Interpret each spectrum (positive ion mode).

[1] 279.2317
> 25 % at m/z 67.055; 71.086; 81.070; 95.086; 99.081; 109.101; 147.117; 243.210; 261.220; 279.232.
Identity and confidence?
The ion is C18H31O2+. (p = 1.00). RT 461 s.
Assigned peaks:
- m/z 67.055 C5H7+
- m/z 71.086 C5H11+
- m/z 81.070 C6H9+
- m/z 95.086 C7H11+
- m/z 99.081 C6H11O+
- m/z 109.101 C8H13+
- m/z 147.117 C11H15+
- m/z 279.232 C18H31O2+ (precursor)

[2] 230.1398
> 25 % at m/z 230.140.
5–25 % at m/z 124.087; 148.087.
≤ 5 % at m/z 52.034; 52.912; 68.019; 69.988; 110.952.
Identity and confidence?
The ion is C12H16N5+. A better scan would help confirm this. (p = 0.98). RT 461 s.
Assigned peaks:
- m/z 124.087 C6H10N3+
- m/z 148.087 C8H10N3+ loss of C4H6N2
- m/z 230.140 C12H16N5+ (precursor)

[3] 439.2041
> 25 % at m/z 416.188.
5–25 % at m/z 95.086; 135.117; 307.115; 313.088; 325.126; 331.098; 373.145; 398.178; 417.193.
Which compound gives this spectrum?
Small ions: 135.117 C10H15+, 95.086 C7H11+. Formula: undetermined. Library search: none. RT 449 s.

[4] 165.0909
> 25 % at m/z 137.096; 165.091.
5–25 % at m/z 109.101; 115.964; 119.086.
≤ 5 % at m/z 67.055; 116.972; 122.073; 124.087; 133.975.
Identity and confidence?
Tentative composition C10H13O2+. May be an in-source fragment. (p = 0.87). RT 458 s.
Assigned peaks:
- m/z 67.055 C5H7+ loss of C5H6O2
- m/z 109.101 C8H13+ loss of C2O2
- m/z 119.086 C9H11+ loss of CH2O2
- m/z 122.073 C8H10O+•
- m/z 137.096 C9H13O+ loss of CO
- m/z 165.091 C10H13O2+ (precursor)

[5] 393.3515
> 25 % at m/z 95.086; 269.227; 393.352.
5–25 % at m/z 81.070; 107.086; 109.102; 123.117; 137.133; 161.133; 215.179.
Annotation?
Tentative composition C29H45+. (p = 0.87). RT 456 s.
Assigned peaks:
- m/z 81.070 C6H9+
- m/z 95.086 C7H11+
- m/z 107.086 C8H11+
- m/z 109.102 C8H13+
- m/z 123.117 C9H15+
- m/z 137.133 C10H17+
- m/z 161.133 C12H17+
- m/z 269.227 C20H29+
- m/z 393.352 C29H45+ (precursor)

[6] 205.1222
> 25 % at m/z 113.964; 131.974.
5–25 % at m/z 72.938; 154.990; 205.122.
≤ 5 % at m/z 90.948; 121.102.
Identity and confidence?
Reads as inorganic or metal-containing ion. (p = 0.80). RT 493 s.

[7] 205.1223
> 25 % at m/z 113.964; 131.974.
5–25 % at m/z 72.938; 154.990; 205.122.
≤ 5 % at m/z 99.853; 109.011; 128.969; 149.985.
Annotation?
Reads as inorganic or metal-containing ion. (p = 0.80). RT 443 s.

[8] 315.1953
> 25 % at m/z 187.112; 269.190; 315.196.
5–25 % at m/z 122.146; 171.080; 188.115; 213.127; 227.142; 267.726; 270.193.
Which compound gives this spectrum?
[M+H]+ of C20H26O3; best candidate, uncertain: CC(C)c1ccc2c(c1)C(=O)CC1C(C)(C(=O)O)CCCC21C. Likely class: Prenol lipids. A better scan would help confirm this. (p = 0.54). RT 473 s.
Chance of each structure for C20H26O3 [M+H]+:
- CC(C)c1ccc2c(c1)C(=O)CC1C(C)(C(=O)O)CCCC21C (54%)
- CC(C)c1ccc2c(c1)C(=O)CC1C(C)(OC=O)CCCC21C (8%)
- CC(C)c1cc2c(cc1O)C1(C)CCCC3(C)C(=O)OC(C2)C31 (4%)
- CC(C)c1ccc2c(c1)C(=O)CC1(C)C(C(=O)O)CCCC21C (3%)
- not listed (31%)
Assigned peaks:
- m/z 171.080 C12H11O+
- m/z 187.112 C13H15O+
- m/z 213.127 C15H17O+
- m/z 269.190 C19H25O+ loss of CH2O2
- m/z 315.196 C20H27O3+ (precursor)

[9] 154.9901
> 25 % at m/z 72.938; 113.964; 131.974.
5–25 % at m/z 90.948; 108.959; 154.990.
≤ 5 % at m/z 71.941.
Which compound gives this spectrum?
Reads as inorganic or metal-containing ion. (p = 0.80). RT 469 s.

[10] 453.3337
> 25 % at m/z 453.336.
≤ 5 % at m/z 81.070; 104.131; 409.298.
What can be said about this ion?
The ion is C28H46NaO3+. Another ion of the same compound would help confirm this. RT 449 s.

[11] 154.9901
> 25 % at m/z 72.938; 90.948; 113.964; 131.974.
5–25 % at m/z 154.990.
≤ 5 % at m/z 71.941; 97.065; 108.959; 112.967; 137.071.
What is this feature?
Reads as inorganic or metal-containing ion. (p = 0.80). RT 502 s.

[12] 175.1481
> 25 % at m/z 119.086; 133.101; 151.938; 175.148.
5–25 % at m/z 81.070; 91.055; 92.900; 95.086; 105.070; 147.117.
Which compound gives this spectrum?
The ion is C13H19+. (p = 1.00). RT 448 s.
Assigned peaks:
- m/z 81.070 C6H9+ loss of C7H10
- m/z 91.055 C7H7+ loss of C6H12
- m/z 95.086 C7H11+ loss of C6H8
- m/z 105.070 C8H9+ loss of C5H10
- m/z 119.086 C9H11+ loss of C4H8
- m/z 133.101 C10H13+ loss of C3H6
- m/z 147.117 C11H15+ loss of C2H4
- m/z 175.148 C13H19+ (precursor)

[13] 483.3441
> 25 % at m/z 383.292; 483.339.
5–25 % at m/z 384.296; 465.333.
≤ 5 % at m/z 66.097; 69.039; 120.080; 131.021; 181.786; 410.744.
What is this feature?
Ranked ion formulas (unconfirmed): C26H47N2O6+ 0.11. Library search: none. RT 472 s.

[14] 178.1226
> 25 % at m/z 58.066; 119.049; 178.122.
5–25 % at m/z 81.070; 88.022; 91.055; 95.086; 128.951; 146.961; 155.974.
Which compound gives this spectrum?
C11H16NO+; most likely C11H16NO as [M]+. No structure assigned. (p = 0.85). RT 485 s.
Chance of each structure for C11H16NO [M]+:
- (2-formylphenyl)methyl-trimethylazanium, C[N+](C)(C)Cc1ccccc1C=O (35%)
- trimethyl(phenacyl)azanium, C[N+](C)(C)CC(=O)c1ccccc1 (14%)
- (3-formylphenyl)methyl-trimethylazanium, C[N+](C)(C)Cc1cccc(C=O)c1 (12%)
- (4-formylphenyl)methyl-trimethylazanium, C[N+](C)(C)Cc1ccc(C=O)cc1 (10%)
- not listed (29%)
Assigned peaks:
- m/z 58.066 C3H8N+
- m/z 81.070 C6H9+ loss of C5H7NO
- m/z 91.055 C7H7+ loss of C4H9NO
- m/z 95.086 C7H11+ loss of C4H5NO
- m/z 119.049 C8H7O+ loss of C3H9N
- m/z 178.122 C11H16NO+ (precursor)

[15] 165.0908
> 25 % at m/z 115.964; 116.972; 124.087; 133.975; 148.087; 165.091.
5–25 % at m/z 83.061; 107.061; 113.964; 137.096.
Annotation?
Tentative composition C10H13O2+. Some main peaks are unassigned, so the spectrum may be mixed. RT 490 s.

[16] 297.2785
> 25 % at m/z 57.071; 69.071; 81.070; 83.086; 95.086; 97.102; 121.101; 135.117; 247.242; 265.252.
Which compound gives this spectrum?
Tentatively the lipid FA 18:1 methyl ester (C19H36O2, [M+H]+). (p = 0.65). RT 476 s.
Assigned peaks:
- m/z 57.071 C4H9+
- m/z 69.071 C5H9+
- m/z 81.070 C6H9+
- m/z 83.086 C6H11+
- m/z 95.086 C7H11+
- m/z 97.102 C7H13+
- m/z 135.117 C10H15+
- m/z 247.242 C18H31+ loss of CH6O2
- m/z 265.252 C18H33O+ loss of CH4O

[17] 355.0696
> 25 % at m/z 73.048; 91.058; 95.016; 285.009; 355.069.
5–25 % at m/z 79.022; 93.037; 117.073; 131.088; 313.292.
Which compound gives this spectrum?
Reads as siloxane background ion. A better scan would help confirm this. (p = 0.93). RT 494 s.

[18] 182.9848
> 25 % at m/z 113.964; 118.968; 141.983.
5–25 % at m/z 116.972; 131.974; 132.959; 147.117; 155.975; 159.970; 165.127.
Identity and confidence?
Reads as inorganic or metal-containing ion. (p = 0.80). RT 471 s.

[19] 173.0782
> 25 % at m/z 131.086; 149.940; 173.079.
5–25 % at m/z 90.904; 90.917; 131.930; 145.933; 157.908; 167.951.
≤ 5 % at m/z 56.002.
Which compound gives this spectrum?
Reads as inorganic or metal-containing ion. A better scan would help confirm this. (p = 0.78). RT 497 s.

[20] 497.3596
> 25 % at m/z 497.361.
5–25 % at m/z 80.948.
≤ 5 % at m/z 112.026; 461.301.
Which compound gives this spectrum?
The ion is C30H50NaO4+. Another ion of the same compound would help confirm this. RT 476 s.

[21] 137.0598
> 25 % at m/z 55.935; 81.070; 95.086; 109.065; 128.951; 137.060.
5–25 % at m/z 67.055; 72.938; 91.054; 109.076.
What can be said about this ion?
The ion is C8H9O2+. RT 491 s.

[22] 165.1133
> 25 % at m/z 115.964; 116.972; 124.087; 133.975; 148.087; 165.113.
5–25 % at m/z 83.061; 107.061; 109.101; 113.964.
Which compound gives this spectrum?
Tentative composition C8H13N4+. Some main peaks are unassigned, so the spectrum may be mixed. RT 489 s.

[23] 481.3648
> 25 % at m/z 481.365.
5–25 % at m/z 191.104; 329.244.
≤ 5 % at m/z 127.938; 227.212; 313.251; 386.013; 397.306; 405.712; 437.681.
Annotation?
Tentative composition C30H50NaO3+. A better scan would help confirm this. (p = 0.69). RT 462 s.
Assigned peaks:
- m/z 191.104 C10H16NaO2+
- m/z 313.251 C20H34NaO+
- m/z 329.244 C20H34NaO2+
- m/z 481.365 C30H50NaO3+ (precursor)

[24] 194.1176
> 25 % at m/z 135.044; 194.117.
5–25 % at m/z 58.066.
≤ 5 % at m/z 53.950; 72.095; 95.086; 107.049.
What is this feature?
[M]+ of C11H16NO2; best candidate, uncertain: (4-carboxyphenyl)methyl-trimethylazanium, C[N+](C)(C)Cc1ccc(C(=O)O)cc1. (p = 0.58). RT 503 s.
Chance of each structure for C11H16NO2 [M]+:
- (4-carboxyphenyl)methyl-trimethylazanium, C[N+](C)(C)Cc1ccc(C(=O)O)cc1 (58%)
- (3-carboxyphenyl)methyl-trimethylazanium, C[N+](C)(C)Cc1cccc(C(=O)O)c1 (6%)
- not listed (36%)
Assigned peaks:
- m/z 58.066 C3H8N+
- m/z 107.049 C7H7O+ loss of C4H9NO
- m/z 135.044 C8H7O2+ loss of C3H9N
- m/z 194.117 C11H16NO2+ (precursor)

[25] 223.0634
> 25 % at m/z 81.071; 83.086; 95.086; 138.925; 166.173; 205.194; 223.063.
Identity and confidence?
Reads as inorganic or metal-containing ion. A better scan would help confirm this. (p = 0.78). RT 454 s.

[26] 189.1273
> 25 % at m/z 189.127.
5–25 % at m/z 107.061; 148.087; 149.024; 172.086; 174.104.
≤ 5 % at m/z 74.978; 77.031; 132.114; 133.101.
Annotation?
Tentative composition C13H17O+. This spectrum alone may not be enough to confirm it. RT 507 s.

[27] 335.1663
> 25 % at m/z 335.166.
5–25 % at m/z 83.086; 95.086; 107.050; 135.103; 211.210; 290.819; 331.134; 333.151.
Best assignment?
Reads as iron adduct ion (FeC18H31O2+). A better scan would help confirm this. (p = 0.75). RT 472 s.

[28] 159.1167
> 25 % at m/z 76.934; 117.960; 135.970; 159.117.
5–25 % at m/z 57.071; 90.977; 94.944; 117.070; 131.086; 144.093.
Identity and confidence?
The ion is C12H15+. A better scan would help confirm this. Some main peaks are unassigned, so the spectrum may be mixed. RT 451 s.

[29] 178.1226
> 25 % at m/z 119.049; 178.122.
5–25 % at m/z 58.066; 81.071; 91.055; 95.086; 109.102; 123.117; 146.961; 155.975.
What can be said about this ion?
C11H16NO+; most likely C11H16NO as [M]+. No structure assigned. (p = 0.84). RT 454 s.
Chance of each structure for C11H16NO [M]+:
- (2-formylphenyl)methyl-trimethylazanium, C[N+](C)(C)Cc1ccccc1C=O (35%)
- trimethyl(phenacyl)azanium, C[N+](C)(C)CC(=O)c1ccccc1 (14%)
- (3-formylphenyl)methyl-trimethylazanium, C[N+](C)(C)Cc1cccc(C=O)c1 (12%)
- (4-formylphenyl)methyl-trimethylazanium, C[N+](C)(C)Cc1ccc(C=O)cc1 (10%)
- not listed (29%)
Assigned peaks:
- m/z 58.066 C3H8N+
- m/z 81.071 C6H9+ loss of C5H7NO
- m/z 91.055 C7H7+ loss of C4H9NO
- m/z 95.086 C7H11+ loss of C4H5NO
- m/z 109.102 C8H13+ loss of C3H3NO
- m/z 119.049 C8H7O+ loss of C3H9N
- m/z 123.117 C9H15+ loss of C2HNO
- m/z 178.122 C11H16NO+ (precursor)

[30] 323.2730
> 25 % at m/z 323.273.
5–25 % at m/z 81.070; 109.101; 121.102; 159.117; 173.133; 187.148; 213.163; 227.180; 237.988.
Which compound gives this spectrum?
Tentative composition C24H35+. (p = 0.75). RT 476 s.
Assigned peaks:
- m/z 81.070 C6H9+
- m/z 109.101 C8H13+
- m/z 159.117 C12H15+
- m/z 173.133 C13H17+
- m/z 187.148 C14H19+
- m/z 213.163 C16H21+
- m/z 227.180 C17H23+ loss of C7H12
- m/z 323.273 C24H35+ (precursor)

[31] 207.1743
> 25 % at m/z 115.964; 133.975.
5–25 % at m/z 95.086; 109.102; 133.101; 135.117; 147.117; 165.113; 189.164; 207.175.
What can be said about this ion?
C14H23O+; most likely C14H22O as [M+H]+. No structure assigned. Some main peaks are unassigned, so the spectrum may be mixed. RT 467 s.

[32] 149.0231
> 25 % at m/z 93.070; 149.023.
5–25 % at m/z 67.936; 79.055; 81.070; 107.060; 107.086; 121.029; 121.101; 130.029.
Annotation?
Tentative composition C8H5O3+. RT 486 s.

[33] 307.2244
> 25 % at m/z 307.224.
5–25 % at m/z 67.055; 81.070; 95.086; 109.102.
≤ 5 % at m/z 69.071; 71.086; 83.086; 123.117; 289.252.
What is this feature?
Tentative composition C17H32NaO3+. Another ion of the same compound would help confirm this. (p = 0.82). RT 445 s.
Assigned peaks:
- m/z 67.055 C5H7+
- m/z 69.071 C5H9+
- m/z 71.086 C5H11+
- m/z 81.070 C6H9+
- m/z 83.086 C6H11+
- m/z 95.086 C7H11+
- m/z 109.102 C8H13+
- m/z 123.117 C9H15+
- m/z 307.224 C17H32NaO3+ (precursor)

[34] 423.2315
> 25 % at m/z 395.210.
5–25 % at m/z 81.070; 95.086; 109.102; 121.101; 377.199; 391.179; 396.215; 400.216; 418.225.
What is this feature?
Small ions: 109.102 C8H13+, 95.086 C7H11+, 81.070 C6H9+. Formula: undetermined. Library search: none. RT 449 s.

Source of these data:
Organism or sample type: Rattus norvegicus
Instrument: Q Exactive
Method: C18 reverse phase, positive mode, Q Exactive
Time: time point 2
Extract: methanol-water methanol-water (1:1)
Latitude and longitude as deposited: 42.06 N, 87.67 W
Material: feces
Strain: Sprague Dawley
Treatment: prebiotic diet (GOS and polydextrose)
Study: ONR Primary - Stool and Plasma
Keywords: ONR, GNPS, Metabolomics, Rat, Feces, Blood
